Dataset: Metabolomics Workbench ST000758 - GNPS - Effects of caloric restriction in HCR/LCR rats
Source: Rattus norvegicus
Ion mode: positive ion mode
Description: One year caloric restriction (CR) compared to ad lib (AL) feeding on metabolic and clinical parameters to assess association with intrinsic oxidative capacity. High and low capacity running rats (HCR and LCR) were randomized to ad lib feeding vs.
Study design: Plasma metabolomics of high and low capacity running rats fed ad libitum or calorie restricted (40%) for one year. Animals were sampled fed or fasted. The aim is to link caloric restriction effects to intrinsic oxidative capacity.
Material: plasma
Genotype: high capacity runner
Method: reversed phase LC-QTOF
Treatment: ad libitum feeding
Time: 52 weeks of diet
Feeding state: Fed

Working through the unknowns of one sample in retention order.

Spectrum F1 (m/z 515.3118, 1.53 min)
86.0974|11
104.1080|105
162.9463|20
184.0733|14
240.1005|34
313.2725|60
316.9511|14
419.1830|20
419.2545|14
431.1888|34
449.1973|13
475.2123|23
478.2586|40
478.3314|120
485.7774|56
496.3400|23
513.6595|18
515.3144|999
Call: Fragments with one fitting formula: 104.1080 C5H14NO+, 86.0974 C5H12N+. Commonly read as 104.1080 (choline), though other structures fit.

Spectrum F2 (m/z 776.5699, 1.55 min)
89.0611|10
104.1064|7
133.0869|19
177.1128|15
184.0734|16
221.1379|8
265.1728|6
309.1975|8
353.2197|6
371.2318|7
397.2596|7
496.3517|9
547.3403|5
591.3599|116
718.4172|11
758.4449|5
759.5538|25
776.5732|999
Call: Likely formula C38H78O14 ([M+NH4]+, ion C38H82NO14+). Class: Organooxygen compounds.
Candidates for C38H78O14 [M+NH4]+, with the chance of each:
- CCCCCCCCCCCCOCCOCCOCCOCCOCCOCCOCCOCCOCCOCCOCCOCCOCCO, p=0.21
- something else, p=0.79
Annotated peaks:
- 133.0869 = C6H13O3+
- 177.1128 = C8H17O4+
- 184.0734 = C9H12O4+•
- 221.1379 = C10H21O5+
- 397.2596 = C22H37O6+
- 591.3599 = C26H55O14+
- 776.5732 = precursor

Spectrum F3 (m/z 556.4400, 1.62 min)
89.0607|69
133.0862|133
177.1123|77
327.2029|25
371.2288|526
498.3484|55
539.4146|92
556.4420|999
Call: [M+NH4]+ of C28H58O9; probably Octaethylene glycol monododecyl ether, CCCCCCCCCCCCOCCOCCOCCOCCOCCOCCOCCOCCO or a near isomer. Class: Organooxygen compounds.
Candidates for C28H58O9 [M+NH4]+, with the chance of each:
- Octaethylene glycol monododecyl ether, CCCCCCCCCCCCOCCOCCOCCOCCOCCOCCOCCOCCO, p=0.71
- something else, p=0.29
Annotated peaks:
- 89.0607 = C4H9O2+
- 133.0862 = C6H13O3+
- 177.1123 = C8H17O4+
- 327.2029 = C14H31O8+
- 371.2288 = C16H35O9+
- 539.4146 = C28H59O9+ (NH3 lost)
- 556.4420 = precursor

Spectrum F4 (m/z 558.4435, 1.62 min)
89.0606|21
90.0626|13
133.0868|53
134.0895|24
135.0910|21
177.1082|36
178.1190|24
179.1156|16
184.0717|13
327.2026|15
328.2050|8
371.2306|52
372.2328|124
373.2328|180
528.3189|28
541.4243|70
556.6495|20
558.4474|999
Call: Fragments with one fitting formula: 135.0910 C8H11N2+, 133.0868 C6H13O3+, 89.0606 C4H9O2+. Commonly read as 133.0868 (polyethylene glycol unit), though other structures fit.

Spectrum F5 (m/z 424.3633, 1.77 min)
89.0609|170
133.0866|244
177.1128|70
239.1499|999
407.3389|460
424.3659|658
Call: [M+NH4]+ of C22H46O6; probably Laureth-5, CCCCCCCCCCCCOCCOCCOCCOCCOCCO or a near isomer. Class: Organooxygen compounds.
Candidates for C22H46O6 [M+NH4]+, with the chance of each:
- Laureth-5, CCCCCCCCCCCCOCCOCCOCCOCCOCCO, p=0.78
- CCCCCCCCCCC(C)OCCOCCOCCOCCOCCO, p=0.04
- something else, p=0.18
Annotated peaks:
- 239.1499 = C10H23O6+
- 407.3389 = C22H47O6+ (NH3 lost)
- 424.3659 = precursor

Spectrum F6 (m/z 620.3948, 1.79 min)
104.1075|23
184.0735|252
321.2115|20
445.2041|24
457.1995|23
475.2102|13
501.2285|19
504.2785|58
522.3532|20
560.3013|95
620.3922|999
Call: Best ion formula, uncertain: C31H59NO9P+. Class: Glycerophospholipids.
Annotated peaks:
- 104.1075 = C5H14NO+
- 184.0735 = C5H15NO4P+
- 620.3922 = precursor

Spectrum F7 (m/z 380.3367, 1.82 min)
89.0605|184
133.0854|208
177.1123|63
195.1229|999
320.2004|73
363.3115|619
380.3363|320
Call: [M+NH4]+ of C20H42O5; probably 3,6,9,12-Tetraoxatetracosan-1-ol, CCCCCCCCCCCCOCCOCCOCCOCCO or a near isomer.
Candidates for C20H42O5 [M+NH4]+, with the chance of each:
- 3,6,9,12-Tetraoxatetracosan-1-ol, CCCCCCCCCCCCOCCOCCOCCOCCO, p=0.79
- 2-[2-[2-[2-(3-methylundecoxy)ethoxy]ethoxy]ethoxy]ethanol, CCCCCCCCC(C)CCOCCOCCOCCOCCO, p=0.04
- something else, p=0.17
Annotated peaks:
- 195.1229 = C8H19O5+
- 363.3115 = C20H43O5+ (NH3 lost)
- 380.3363 = precursor

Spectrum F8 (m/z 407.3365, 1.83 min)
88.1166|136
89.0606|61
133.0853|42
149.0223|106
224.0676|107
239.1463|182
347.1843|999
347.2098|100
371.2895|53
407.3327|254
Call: Best ion formula, uncertain: C22H47O6+. This scan alone may not settle the call. Some main peaks are unassigned, so the spectrum may be mixed.

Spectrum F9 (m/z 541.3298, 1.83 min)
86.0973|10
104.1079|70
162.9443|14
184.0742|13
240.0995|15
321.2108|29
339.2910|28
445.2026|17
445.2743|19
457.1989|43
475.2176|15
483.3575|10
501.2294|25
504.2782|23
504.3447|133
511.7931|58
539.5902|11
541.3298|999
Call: Fragments with one fitting formula: 104.1079 C5H14NO+, 86.0973 C5H12N+. Commonly read as 104.1079 (choline), though other structures fit.

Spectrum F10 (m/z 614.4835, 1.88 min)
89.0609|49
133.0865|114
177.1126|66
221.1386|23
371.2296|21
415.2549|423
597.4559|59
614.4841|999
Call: Likely formula C31H64O10 ([M+NH4]+, ion C31H68NO10+).
Candidates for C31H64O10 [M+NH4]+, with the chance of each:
- CCCCCCCCCCCCCOCCOCCOCCOCCOCCOCCOCCOCCOCCO, p=0.05
- CCCCCCCC(CCCCC)OCCOCCOCCOCCOCCOCCOCCOCCOCCO, p=0.05
- CCCCCCCCCCCC(C)OCCOCCOCCOCCOCCOCCOCCOCCOCCO (in silico), p=0.03
- something else, p=0.87
Annotated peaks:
- 133.0865 = C6H13O3+
- 177.1126 = C8H17O4+
- 221.1386 = C10H21O5+
- 371.2296 = C16H35O9+
- 415.2549 = C18H39O10+
- 597.4559 = C31H65O10+ (NH3 lost)
- 614.4841 = precursor

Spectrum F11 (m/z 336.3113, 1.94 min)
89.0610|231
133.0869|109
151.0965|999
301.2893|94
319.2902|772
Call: Tentatively Triethylene Glycol Monododecyl Ether, CCCCCCCCCCCCOCCOCCOCCO or a related isomer (C18H38O4, [M+NH4]+). Class: Organooxygen compounds. This scan alone may not settle the call.
Candidates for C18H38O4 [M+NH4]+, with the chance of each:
- Triethylene Glycol Monododecyl Ether, CCCCCCCCCCCCOCCOCCOCCO, p=0.62
- 2-[2-[2-(10-methylundecoxy)ethoxy]ethoxy]ethanol, CC(C)CCCCCCCCCOCCOCCOCCO, p=0.05
- 2-[2-[2-(3-methylundecoxy)ethoxy]ethoxy]ethanol, CCCCCCCCC(C)CCOCCOCCOCCO, p=0.04
- 2-[2-[2-(9-methylundecoxy)ethoxy]ethoxy]ethanol, CCC(C)CCCCCCCCOCCOCCOCCO, p=0.03
- something else, p=0.26
Annotated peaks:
- 151.0965 = C6H15O4+

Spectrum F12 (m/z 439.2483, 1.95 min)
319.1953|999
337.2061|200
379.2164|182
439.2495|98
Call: Unassigned.

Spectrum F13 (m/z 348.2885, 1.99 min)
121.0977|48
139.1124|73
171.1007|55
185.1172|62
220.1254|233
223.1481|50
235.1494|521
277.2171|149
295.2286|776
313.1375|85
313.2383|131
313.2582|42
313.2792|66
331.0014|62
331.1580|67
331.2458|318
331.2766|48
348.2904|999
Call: Best ion formula, uncertain: C22H38NO2+. This scan alone may not settle the call.

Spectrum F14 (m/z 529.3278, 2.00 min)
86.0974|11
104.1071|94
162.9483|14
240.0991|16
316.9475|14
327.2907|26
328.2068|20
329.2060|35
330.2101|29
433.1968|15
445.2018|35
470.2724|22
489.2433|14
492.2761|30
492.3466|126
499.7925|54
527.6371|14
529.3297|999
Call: Fragments with one fitting formula: 104.1071 C5H14NO+, 86.0974 C5H12N+. Commonly read as 104.1071 (choline), though other structures fit.

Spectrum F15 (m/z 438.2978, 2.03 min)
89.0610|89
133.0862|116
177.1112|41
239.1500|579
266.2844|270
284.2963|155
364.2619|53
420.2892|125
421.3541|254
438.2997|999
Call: Best ion formula, uncertain: C21H45NO6P+.

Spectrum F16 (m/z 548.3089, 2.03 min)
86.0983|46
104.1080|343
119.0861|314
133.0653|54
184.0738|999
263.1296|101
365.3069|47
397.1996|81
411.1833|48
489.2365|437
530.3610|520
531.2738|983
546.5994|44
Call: Mass differences fit C3H9N to 489.2365. Fragments with one fitting formula: 119.0861 C9H11+, 104.1080 C5H14NO+. Commonly read as 104.1080 (choline), though other structures fit.

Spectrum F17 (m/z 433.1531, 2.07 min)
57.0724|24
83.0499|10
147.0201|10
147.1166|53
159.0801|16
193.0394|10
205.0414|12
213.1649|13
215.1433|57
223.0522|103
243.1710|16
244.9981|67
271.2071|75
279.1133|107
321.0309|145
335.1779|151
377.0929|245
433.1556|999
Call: Ranked ion formulas (unconfirmed): C24H27NaO4P+ 0.11. Mass differences fit C4H8 to 377.0929, H3PO4 to 335.1779. Fragments with one fitting formula: 147.1166 C11H15+.

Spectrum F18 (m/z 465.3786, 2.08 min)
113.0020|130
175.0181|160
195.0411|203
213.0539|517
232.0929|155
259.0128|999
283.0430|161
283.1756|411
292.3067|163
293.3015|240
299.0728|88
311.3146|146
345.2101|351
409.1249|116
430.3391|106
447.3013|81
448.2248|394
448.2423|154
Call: Best ion formula, uncertain: C25H53O7+. Another ion of the same compound would help confirm this.

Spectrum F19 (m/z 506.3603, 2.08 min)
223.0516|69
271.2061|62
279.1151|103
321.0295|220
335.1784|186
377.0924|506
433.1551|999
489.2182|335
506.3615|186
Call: Best ion formula, uncertain: C26H53NO6P+. Some main peaks are unassigned, so the spectrum may be mixed.

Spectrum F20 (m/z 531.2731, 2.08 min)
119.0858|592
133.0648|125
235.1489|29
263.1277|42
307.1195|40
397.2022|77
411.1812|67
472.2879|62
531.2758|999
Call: Best ion formula, uncertain: C33H39O6+. Another ion of the same compound would help confirm this.
Annotated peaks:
- 119.0858 = C9H11+
- 133.0648 = C9H9O+
- 235.1489 = C18H19+
- 263.1277 = C15H19O4+
- 307.1195 = C16H19O6+
- 397.2022 = C24H29O5+
- 411.1812 = C24H27O6+
- 531.2758 = precursor

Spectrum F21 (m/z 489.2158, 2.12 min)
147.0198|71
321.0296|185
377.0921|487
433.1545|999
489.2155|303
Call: Best ion formula, uncertain: C23H39O7P2+. Another ion of the same compound would help confirm this.
Annotated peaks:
- 147.0198 = C5H8O3P+
- 321.0296 = C11H15O7P2+
- 377.0921 = C15H23O7P2+
- 433.1545 = C19H31O7P2+ (C4H8 lost)
- 489.2155 = precursor

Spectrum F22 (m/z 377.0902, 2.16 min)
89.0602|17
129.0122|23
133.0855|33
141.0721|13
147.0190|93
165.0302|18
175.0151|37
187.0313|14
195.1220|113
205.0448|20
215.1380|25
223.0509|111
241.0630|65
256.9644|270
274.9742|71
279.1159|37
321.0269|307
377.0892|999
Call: Likely iron adduct ion: FeC17H23NO5+.

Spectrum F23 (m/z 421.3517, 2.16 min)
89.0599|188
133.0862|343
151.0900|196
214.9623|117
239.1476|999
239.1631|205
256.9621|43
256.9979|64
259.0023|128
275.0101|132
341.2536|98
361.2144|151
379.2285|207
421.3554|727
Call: Best ion formula, uncertain: C23H49O6+. This scan alone may not settle the call.

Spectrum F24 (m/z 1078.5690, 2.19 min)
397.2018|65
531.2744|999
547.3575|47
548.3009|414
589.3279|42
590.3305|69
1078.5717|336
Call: Best ion formula, uncertain: C66H80NO12+. Another ion of the same compound would help confirm this. Some main peaks are unassigned, so the spectrum may be mixed.

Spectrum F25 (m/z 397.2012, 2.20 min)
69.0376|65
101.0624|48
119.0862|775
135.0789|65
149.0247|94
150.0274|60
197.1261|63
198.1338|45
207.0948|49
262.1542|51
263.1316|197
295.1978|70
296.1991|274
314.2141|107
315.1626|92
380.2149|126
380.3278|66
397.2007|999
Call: Best ion formula, uncertain: C24H29O5+. This scan alone may not settle the call.
